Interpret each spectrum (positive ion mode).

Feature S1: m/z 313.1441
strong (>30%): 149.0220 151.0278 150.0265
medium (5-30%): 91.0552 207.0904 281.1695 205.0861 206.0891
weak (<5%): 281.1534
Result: Ion formula C19H21O4+; adduct and structure open. This scan alone may not settle the call. Some main peaks are unassigned, so the spectrum may be mixed. Retention time: 7.8 min.

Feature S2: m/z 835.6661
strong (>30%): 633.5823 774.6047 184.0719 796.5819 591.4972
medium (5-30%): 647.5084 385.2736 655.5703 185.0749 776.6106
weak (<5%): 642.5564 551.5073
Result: Probably SM 42:2;O2, C47H93N2O6P, as [M+Na]+. This scan alone may not settle the call. Retention time: 7.8 min.

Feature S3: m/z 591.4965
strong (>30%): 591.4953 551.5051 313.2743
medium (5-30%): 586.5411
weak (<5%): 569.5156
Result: Tentative composition C35H68NaO5+. Retention time: 7.8 min.
Assigned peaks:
- m/z 591.4953 precursor
- m/z 551.5051 C35H67O4+ (loss of HNaO)
- m/z 313.2743 C19H37O3+

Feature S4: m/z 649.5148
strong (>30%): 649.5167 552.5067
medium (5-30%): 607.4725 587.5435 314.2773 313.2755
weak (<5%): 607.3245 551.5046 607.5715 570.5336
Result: Tentative composition C41H70NaO4+. Another ion of the same compound would help confirm this. Retention time: 7.9 min.

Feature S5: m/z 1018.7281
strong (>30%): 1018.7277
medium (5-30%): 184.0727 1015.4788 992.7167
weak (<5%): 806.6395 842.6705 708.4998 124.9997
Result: Probably PC 54:12, C62H100NO8P, as [M+H]+. Retention time: 7.8 min.
Assigned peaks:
- m/z 1018.7277 precursor
- m/z 992.7167 C61H101O8P+•
- m/z 184.0727 C5H15NO4P+
- m/z 124.9997 C2H6O4P+

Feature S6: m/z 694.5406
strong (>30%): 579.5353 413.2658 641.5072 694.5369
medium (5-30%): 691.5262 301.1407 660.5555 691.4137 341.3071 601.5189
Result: Ion formula C37H77NO8P+; adduct and structure open. Retention time: 7.8 min.

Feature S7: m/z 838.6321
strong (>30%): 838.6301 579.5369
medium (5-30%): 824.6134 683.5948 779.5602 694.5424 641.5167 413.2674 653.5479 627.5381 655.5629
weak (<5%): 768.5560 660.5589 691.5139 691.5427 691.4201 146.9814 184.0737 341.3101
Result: Probably PC 38:1, C46H90NO8P, as [M+Na]+. This scan alone may not settle the call. Retention time: 7.8 min.
Assigned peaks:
- m/z 838.6301 precursor
- m/z 824.6134 C45H88NNaO8P+ (loss of CH2)
- m/z 779.5602 C43H81NaO8P+ (loss of C3H9N)
- m/z 768.5560 C41H80NNaO8P+ (loss of C5H10)
- m/z 579.5369 C37H71O4+
- m/z 146.9814 C2H5NaO4P+

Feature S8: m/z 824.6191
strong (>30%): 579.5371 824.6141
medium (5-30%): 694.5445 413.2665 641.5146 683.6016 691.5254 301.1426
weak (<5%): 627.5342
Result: Tentatively the lipid PE 42:4 (C47H86NO8P, [M+H]+). Retention time: 7.8 min.
Assigned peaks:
- m/z 824.6141 precursor
- m/z 627.5342 C41H71O4+

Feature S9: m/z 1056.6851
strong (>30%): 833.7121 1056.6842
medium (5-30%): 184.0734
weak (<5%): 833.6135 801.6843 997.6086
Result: Tentative composition C62H100KNO8P+. Another ion of the same compound would help confirm this. Retention time: 7.9 min.

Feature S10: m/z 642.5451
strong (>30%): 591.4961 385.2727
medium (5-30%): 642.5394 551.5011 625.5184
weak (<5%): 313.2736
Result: Tentative composition C41H72NO4+. Retention time: 7.8 min.

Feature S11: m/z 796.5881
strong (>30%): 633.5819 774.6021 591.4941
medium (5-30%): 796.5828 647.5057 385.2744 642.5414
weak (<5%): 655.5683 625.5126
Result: C43H84NNaO8P+; most likely C43H84NO8P as [M+Na]+. No structure assigned. Class: Glycerophospholipids. Retention time: 7.8 min.
Assigned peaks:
- m/z 796.5828 precursor
- m/z 591.4941 C35H68NaO5+
- m/z 385.2744 C25H37O3+

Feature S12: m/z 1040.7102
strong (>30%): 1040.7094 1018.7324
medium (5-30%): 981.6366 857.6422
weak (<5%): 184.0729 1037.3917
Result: Ion formula C62H100NNaO8P+; adduct and structure open. Retention time: 7.8 min.

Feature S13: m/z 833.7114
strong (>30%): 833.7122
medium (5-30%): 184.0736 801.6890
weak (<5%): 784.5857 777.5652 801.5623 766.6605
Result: Tentative composition C47H98N2O7P+. This scan alone may not settle the call. Retention time: 7.9 min.
Assigned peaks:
- m/z 833.7122 precursor
- m/z 801.6890 C46H94N2O6P+ (loss of CH4O)
- m/z 184.0736 C5H15NO4P+

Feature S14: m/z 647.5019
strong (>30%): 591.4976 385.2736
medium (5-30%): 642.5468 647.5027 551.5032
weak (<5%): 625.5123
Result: Tentative composition C41H68NaO4+. Another ion of the same compound would help confirm this. Some main peaks are unassigned, so the spectrum may be mixed. Retention time: 7.8 min.

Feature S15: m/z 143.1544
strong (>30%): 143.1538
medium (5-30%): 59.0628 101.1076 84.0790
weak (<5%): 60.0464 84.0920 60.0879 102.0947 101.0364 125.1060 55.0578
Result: Tentative composition C8H19N2+. Another ion of the same compound would help confirm this. Retention time: 7.8 min.

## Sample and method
Species: Mus musculus
Material: retinal tissue
Genotype: Abca1/Abcg1 double knockout, cone specific
Time: 1 year old
Data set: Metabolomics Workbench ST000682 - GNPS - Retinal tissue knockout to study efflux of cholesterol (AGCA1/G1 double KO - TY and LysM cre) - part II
